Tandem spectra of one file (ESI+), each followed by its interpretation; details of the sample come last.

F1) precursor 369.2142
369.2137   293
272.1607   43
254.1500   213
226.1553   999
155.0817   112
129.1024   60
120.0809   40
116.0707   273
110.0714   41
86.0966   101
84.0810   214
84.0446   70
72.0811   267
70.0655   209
Tentative composition C17H29N4O5+. Eluted at 2.0 min.
Peaks: 369.2137: precursor | 272.1607: C12H22N3O4+ | 254.1500: C12H20N3O3+ | 226.1553: C11H20N3O2+ | 155.0817: C7H11N2O2+ | 129.1024: C6H13N2O+ | 120.0809: C8H10N+ | 116.0707: C5H10NO2+ | 110.0714: C5H8N3+ | 86.0966: C5H12N+ | 84.0810: C5H10N+ | 84.0446: C4H6NO+ | 72.0811: C4H10N+ | 70.0655: C4H8N+

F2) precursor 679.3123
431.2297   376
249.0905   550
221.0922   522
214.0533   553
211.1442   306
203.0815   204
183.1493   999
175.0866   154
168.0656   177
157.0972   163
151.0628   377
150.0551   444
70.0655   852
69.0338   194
Ion C31H47N6O9S+, likely [M+H]+ of C31H46N6O9S; structure open. Eluted at 2.5 min.
Peaks: 221.0922: C11H13N2O3+ | 214.0533: C9H12NO3S+ | 211.1442: C11H19N2O2+ | 203.0815: C11H11N2O2+ | 183.1493: C10H19N2O+ | 175.0866: C10H11N2O+ | 168.0656: C8H10NO3+ | 157.0972: C7H13N2O2+ | 151.0628: C8H9NO2+• | 150.0551: C8H8NO2+ | 70.0655: C4H8N+ | 69.0338: C4H5O+

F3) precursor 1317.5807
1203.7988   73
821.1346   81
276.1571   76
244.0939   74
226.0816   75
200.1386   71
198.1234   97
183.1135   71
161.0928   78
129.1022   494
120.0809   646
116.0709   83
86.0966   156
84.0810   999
Small ions: 161.0928 C6H13N2O3+, 129.1022 C6H13N2O+, 120.0809 C8H10N+, 116.0709 C5H10NO2+, 86.0966 C5H12N+, 84.0810 C5H10N+. No confident formula. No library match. Eluted at 2.1 min.

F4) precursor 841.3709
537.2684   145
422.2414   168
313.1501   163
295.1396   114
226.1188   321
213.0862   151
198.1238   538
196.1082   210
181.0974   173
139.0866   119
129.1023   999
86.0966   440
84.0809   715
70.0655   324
Small ions: 139.0866 C7H11N2O+, 129.1023 C6H13N2O+, 86.0966 C5H12N+, 84.0809 C5H10N+, 70.0655 C4H8N+. No confident formula. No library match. Eluted at 2.3 min.

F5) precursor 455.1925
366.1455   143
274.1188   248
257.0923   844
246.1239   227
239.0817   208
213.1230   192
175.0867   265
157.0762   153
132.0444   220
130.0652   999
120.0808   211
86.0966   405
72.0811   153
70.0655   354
Ion C23H27N4O6+, likely [M+H]+ of C23H26N4O6; structure open. Eluted at 2.6 min.
Peaks: 366.1455: C20H20N3O4+ | 274.1188: C14H16N3O3+ | 257.0923: C14H13N2O3+ | 246.1239: C13H16N3O2+ | 239.0817: C14H11N2O2+ | 213.1230: C10H17N2O3+ | 175.0867: C10H11N2O+ | 157.0762: C10H9N2+ | 132.0444: C8H6NO+ | 130.0652: C9H8N+ | 120.0808: C8H10N+ | 86.0966: C5H12N+ | 72.0811: C4H10N+ | 70.0655: C4H8N+

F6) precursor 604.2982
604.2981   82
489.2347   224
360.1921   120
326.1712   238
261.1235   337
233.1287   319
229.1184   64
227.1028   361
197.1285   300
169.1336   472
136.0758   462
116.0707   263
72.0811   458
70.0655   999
Likely beta-casochemotide-1, CC(C)C(NC(=O)C1CCCN1C(=O)C(N)Cc1ccc(O)cc1)C(=O)NC(CCC(=O)O)C(=O)N1CCCC1C(=O)O or a close isomer (C29H41N5O9, [M+H]+). Eluted at 2.5 min.
Chance of each structure for C29H41N5O9 [M+H]+: beta-casochemotide-1, CC(C)C(NC(=O)C1CCCN1C(=O)C(N)Cc1ccc(O)cc1)C(=O)NC(CCC(=O)O)C(=O)N1CCCC1C(=O)O: 0.77 | something else: 0.23
Peaks: 604.2981: precursor | 489.2347: C24H33N4O7+ | 360.1921: C19H26N3O4+ | 326.1712: C15H24N3O5+ | 261.1235: C14H17N2O3+ | 233.1287: C13H17N2O2+ | 229.1184: C10H17N2O4+ | 227.1028: C10H15N2O4+ | 197.1285: C10H17N2O2+ | 169.1336: C9H17N2O+ | 136.0758: C8H10NO+ | 116.0707: C5H10NO2+ | 72.0811: C4H10N+ | 70.0655: C4H8N+

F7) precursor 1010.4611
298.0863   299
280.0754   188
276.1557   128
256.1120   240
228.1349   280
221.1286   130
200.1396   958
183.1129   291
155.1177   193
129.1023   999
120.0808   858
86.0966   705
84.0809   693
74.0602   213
Small ions: 155.1177 C8H15N2O+, 129.1023 C6H13N2O+, 120.0808 C8H10N+, 86.0966 C5H12N+, 84.0809 C5H10N+, 74.0602 C3H8NO+. No confident formula. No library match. Eluted at 2.7 min.

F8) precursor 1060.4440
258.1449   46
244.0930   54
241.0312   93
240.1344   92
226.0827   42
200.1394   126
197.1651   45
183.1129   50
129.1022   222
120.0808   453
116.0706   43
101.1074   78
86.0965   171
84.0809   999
Small ions: 129.1022 C6H13N2O+, 120.0808 C8H10N+, 101.1074 C5H13N2+, 86.0965 C5H12N+, 84.0809 C5H10N+. No confident formula. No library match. Eluted at 2.3 min.

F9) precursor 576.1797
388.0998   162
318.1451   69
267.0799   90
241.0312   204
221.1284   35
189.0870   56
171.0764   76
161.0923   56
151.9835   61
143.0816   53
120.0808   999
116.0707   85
Small ions: 171.0764 C7H11N2O3+, 161.0923 C6H13N2O3+, 143.0816 C6H11N2O2+, 120.0808 C8H10N+, 116.0707 C5H10NO2+. No confident formula. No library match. Eluted at 2.4 min.

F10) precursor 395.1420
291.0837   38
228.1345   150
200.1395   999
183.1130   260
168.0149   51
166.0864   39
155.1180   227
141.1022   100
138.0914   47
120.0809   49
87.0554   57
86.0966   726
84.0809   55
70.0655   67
Tentative composition C16H24N2NaO8+. This ion alone may not settle the call. Eluted at 2.6 min.
Peaks: 183.1130: C9H15N2O2+ | 168.0149: C3H6NO7+ | 155.1180: C8H15N2O+ | 141.1022: C7H13N2O+ | 138.0914: C8H12NO+ | 120.0809: C8H10N+ | 87.0554: C3H7N2O+ | 86.0966: C5H12N+ | 84.0809: C5H10N+ | 70.0655: C4H8N+

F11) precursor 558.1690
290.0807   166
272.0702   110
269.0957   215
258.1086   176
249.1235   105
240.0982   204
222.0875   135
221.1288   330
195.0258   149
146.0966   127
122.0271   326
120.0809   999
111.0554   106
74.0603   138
Ion C22H32N5O8S2+, likely [M+H]+ of C22H31N5O8S2; structure open. Eluted at 2.0 min.
Chance of each structure for C22H31N5O8S2 [M+H]+: CC(O)C1NC(=O)C(CO)NC(=O)C(N)CSSCC(C(=O)O)NC(=O)C(Cc2ccccc2)NC1=O (in silico): 0.10 | something else: 0.90
Peaks: 258.1086: C10H16N3O5+ | 249.1235: C13H17N2O3+ | 240.0982: C10H14N3O4+ | 222.0875: C10H12N3O3+ | 221.1288: C12H17N2O2+ | 146.0966: C10H12N+ | 122.0271: C3H8NO2S+ | 120.0809: C8H10N+ | 111.0554: C5H7N2O+ | 74.0603: C3H8NO+

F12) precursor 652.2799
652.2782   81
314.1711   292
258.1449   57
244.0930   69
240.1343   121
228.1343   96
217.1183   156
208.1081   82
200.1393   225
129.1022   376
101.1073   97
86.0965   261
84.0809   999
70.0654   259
Small ions: 129.1022 C6H13N2O+, 101.1073 C5H13N2+, 86.0965 C5H12N+, 84.0809 C5H10N+, 70.0654 C4H8N+. No confident formula. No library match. Eluted at 2.2 min.

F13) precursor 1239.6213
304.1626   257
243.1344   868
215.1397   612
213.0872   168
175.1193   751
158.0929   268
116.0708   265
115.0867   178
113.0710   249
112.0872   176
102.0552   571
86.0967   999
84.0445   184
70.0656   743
Small ions: 158.0929 C6H12N3O2+, 116.0708 C5H10NO2+, 115.0867 C5H11N2O+, 113.0710 C5H9N2O+, 112.0872 C5H10N3+, 102.0552 C4H8NO2+, 86.0967 C5H12N+, 84.0445 C4H6NO+, 70.0656 C4H8N+. No confident formula. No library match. Eluted at 2.8 min.

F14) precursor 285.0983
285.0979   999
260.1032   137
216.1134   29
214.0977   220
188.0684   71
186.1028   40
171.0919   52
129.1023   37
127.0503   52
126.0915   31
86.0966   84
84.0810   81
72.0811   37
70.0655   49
Tentative composition C14H13N4O3+. This ion alone may not settle the call. Eluted at 2.3 min.

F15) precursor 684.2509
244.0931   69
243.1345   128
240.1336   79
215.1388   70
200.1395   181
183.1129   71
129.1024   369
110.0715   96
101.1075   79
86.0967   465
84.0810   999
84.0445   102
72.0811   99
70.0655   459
Small ions: 129.1024 C6H13N2O+, 110.0715 C5H8N3+, 101.1075 C5H13N2+, 86.0967 C5H12N+, 84.0810 C5H10N+, 84.0445 C4H6NO+, 72.0811 C4H10N+, 70.0655 C4H8N+. No confident formula. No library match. Eluted at 2.8 min.

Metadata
Source given for the study: Bacteria
MS platform: Q Exactive
Study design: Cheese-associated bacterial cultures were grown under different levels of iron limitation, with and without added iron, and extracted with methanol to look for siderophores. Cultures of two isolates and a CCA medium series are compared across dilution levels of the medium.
Sample: treatment: iron added; strain: JB182
Study: Cheese culture extracts 20190516
